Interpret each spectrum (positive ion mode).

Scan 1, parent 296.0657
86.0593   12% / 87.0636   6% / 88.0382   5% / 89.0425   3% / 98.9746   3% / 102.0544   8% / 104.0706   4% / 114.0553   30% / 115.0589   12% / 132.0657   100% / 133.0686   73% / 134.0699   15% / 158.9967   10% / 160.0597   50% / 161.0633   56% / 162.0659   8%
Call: Low-mass fragments fit 132.0657 C5H10NO3+, 114.0553 C5H8NO2+, 102.0544 C4H8NO2+, 88.0382 C3H6NO2+, 86.0593 C4H8NO+. Formula: undetermined. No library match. It comes off at 0.2 min.

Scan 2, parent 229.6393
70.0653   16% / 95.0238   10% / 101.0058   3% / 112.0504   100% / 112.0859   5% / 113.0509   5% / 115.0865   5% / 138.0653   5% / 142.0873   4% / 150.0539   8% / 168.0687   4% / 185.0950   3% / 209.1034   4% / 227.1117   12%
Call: Formula: undetermined. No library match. It comes off at 0.4 min.

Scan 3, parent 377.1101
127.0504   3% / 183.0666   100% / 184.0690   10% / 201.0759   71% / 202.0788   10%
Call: Losses from the precursor: C6H8O6 to 201.0759. Likely formula C16H16N4O7 ([M+H]+, ion C16H17N4O7+). It comes off at 2.9 min.
Ranked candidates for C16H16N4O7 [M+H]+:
21% O=C(O)C1OC(OCc2nnc3c4ccccc4cnn23)C(O)C(O)C1O (in silico)
79% other

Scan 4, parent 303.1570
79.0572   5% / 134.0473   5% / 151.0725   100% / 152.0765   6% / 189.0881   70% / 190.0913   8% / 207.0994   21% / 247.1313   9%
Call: Assigned ions: 207.0994 C8H11N6O+, 189.0881 C8H9N6+. Likely formula C14H18N6O2 ([M+H]+, ion C14H19N6O2+). Class: Nucleoside and nucleotide analogues. It comes off at 3.0 min.

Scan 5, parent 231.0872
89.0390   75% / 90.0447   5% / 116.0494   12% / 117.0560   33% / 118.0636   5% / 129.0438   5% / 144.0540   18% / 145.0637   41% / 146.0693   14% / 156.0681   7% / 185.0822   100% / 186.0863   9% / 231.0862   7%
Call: Losses from the precursor: CH2O2 to 185.0822. Peaks explained: 185.0822 C10H9N4+, 89.0390 C7H5+. [M+H]+ of C11H10N4O2; a weak lead is Hydralazine pyruvate hydrazone, CC(=NNc1nncc2ccccc12)C(=O)O or something close to it. Class: Diazines. It comes off at 3.1 min.
Ranked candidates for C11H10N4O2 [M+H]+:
36% Hydralazine pyruvate hydrazone, CC(=NNc1nncc2ccccc12)C(=O)O
64% other

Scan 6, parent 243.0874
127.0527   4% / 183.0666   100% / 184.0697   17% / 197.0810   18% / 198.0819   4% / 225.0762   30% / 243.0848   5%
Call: Losses from the precursor: H2O to 225.0762, CH2O2 to 197.0810, C2H4O2 to 183.0666. Tentatively 3-([1,2,4]triazolo[3,4-a]phthalazin-3-yl)propanoic acid, O=C(O)CCc1nnc2c3ccccc3cnn12 (C12H10N4O2, [M+H]+). It comes off at 3.7 min.
Ranked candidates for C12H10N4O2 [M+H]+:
57% 3-([1,2,4]triazolo[3,4-a]phthalazin-3-yl)propanoic acid, O=C(O)CCc1nnc2c3ccccc3cnn12
11% O=C(O)CCN1N=Cc2cccc3cnnc1c23
6% 3-([1,2,4]triazolo[1,5-c]quinazolin-2-yl)propanoic acid, O=C(O)CCc1nc2c3ccccc3ncn2n1
26% other

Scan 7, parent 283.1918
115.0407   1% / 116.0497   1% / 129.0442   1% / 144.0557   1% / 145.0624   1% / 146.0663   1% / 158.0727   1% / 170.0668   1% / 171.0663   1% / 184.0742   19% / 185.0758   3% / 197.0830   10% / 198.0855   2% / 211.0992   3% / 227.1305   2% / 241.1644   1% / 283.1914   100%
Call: Low-mass fragments fit 129.0442 C8H5N2+, 116.0497 C8H6N+. Tentative formulas, best first: C17H23N4+, score 0.57. The first would be C17H22N4 as [M+H]+. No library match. It comes off at 6.9 min.

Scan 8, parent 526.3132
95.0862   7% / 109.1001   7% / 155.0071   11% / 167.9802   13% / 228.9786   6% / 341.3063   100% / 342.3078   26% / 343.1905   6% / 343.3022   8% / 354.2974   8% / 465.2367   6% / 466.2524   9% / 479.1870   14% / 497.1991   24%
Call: Composition C24H49NO9P+; not identified further. Class: Glycerophospholipids. This scan alone may not settle the call. It comes off at 7.6 min.

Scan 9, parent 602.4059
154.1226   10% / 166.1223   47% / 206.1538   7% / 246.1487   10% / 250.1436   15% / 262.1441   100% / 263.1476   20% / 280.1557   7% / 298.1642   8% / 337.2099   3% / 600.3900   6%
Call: Tentative formulas, best first: C35H56NO7+, score 0.59. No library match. It comes off at 8.6 min.

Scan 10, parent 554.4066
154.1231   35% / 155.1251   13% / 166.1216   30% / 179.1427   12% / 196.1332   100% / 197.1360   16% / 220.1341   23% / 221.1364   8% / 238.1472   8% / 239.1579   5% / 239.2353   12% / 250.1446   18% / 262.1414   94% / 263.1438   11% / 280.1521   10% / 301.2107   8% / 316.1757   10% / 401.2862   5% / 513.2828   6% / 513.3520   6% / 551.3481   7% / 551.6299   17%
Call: Low-mass fragments fit 154.1231 C9H16NO+. Tentative formulas, best first: C31H56NO7+, score 0.43. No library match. It comes off at 8.8 min.

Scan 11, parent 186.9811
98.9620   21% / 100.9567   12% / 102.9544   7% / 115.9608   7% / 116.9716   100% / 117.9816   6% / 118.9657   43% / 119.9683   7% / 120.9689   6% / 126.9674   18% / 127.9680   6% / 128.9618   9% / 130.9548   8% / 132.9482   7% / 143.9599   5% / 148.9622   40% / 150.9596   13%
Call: Reads as inorganic or metal-containing ion. It comes off at 12.8 min.

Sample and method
Organism or sample type: Homo sapiens
MS platform: maXis
Study design: Human plasma from a cohort with HIV, AIDS and depression, plus healthy participants, was profiled to test a low-biomass untargeted metabolomics protocol. Groups are defined by health status, and extraction blanks are included.
Material: blood plasma
Extract: ethanol-water (9:1)
Method: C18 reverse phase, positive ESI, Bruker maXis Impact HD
Clinical group: AIDS
Study: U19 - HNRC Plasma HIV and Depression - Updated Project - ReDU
